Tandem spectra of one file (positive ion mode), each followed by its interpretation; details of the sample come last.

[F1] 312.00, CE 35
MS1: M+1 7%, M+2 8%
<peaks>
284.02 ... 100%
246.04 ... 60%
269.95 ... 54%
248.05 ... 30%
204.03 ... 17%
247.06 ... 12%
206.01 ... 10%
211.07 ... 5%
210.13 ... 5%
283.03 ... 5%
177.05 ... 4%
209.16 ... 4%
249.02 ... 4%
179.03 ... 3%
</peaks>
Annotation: Reads as inorganic or metal-containing ion. A better scan would help confirm this. RT = 3369 s

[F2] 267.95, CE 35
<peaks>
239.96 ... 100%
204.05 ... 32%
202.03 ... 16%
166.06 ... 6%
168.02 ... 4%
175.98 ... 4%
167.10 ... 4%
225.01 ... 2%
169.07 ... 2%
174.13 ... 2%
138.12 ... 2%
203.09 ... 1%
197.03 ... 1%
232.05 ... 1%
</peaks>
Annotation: Reads as inorganic or metal-containing ion. A better scan would help confirm this. RT = 3393 s

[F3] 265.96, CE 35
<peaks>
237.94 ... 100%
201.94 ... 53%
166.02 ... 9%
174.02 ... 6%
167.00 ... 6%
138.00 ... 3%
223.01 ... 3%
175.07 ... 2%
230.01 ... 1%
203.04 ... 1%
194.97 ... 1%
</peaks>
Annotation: Reads as inorganic or metal-containing ion. RT = 3396 s

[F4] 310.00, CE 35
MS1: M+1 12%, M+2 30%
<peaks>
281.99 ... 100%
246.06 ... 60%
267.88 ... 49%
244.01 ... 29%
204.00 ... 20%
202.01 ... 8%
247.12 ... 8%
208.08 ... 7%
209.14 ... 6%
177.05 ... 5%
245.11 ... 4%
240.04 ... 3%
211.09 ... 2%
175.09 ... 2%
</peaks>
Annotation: Reads as inorganic or metal-containing ion. A better scan would help confirm this. RT = 3397 s

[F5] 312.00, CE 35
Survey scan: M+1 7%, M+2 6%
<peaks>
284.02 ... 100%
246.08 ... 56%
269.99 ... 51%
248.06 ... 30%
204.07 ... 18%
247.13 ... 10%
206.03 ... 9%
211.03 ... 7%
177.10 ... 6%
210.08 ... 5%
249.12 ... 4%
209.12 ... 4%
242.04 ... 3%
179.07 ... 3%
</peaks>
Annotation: Reads as inorganic or metal-containing ion. A better scan would help confirm this. RT = 3399 s

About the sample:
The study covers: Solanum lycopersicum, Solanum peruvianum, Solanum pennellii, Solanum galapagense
MS platform: LTQ-FT (Thermo Fisher Scientific)
This injection: organism: Solanum lycopersicum; cultivar: Furikoma; tissue: fruit
Data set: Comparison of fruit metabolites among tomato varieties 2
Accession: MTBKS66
